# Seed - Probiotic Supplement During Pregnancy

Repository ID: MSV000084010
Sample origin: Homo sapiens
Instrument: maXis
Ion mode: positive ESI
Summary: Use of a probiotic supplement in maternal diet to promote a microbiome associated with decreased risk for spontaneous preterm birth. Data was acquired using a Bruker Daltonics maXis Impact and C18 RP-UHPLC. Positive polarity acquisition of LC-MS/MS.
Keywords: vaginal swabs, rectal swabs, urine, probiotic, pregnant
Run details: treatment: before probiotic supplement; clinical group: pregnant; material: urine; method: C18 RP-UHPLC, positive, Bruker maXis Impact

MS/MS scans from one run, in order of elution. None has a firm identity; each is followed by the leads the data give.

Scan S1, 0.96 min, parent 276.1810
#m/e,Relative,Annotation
85.028,1.000,C4H5O2+ (C9H21NO3 lost)
276.180,0.308,precursor
185.109,0.108,
97.068,0.083,
168.079,0.075,
124.076,0.073,C7H10NO+ (C6H16O4 lost)
81.070,0.073,C6H9+ (C7H17NO5 lost)
86.030,0.063,
217.108,0.061,C10H17O5+ (C3H9N lost)
232.139,0.060,
139.010,0.058,
181.087,0.054,
Result: Tentative composition C13H26NO5+. (p = 0.57)

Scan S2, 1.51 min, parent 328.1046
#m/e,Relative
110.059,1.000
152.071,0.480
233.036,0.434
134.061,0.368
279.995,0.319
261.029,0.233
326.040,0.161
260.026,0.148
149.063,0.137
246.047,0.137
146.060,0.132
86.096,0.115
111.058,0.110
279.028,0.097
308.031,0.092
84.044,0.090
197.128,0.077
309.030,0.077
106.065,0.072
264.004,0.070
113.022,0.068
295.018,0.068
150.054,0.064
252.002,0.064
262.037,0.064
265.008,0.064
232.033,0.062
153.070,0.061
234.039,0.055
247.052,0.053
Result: [M+H]+ of C14H17NO8; a weak lead is Acetaminophen glucuronide, CC(=O)Nc1ccc(OC2OC(C(=O)O)C(O)C(O)C2O)cc1 or something close to it.

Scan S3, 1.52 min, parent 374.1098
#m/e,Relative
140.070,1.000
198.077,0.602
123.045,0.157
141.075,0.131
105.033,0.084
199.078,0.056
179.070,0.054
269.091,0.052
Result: Neutral losses: C6H8O6 to 198.077. Low-mass fragments fit 140.070 C7H10NO2+. Formula candidates: C12H22N3NaO7P+ 0.20. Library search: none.
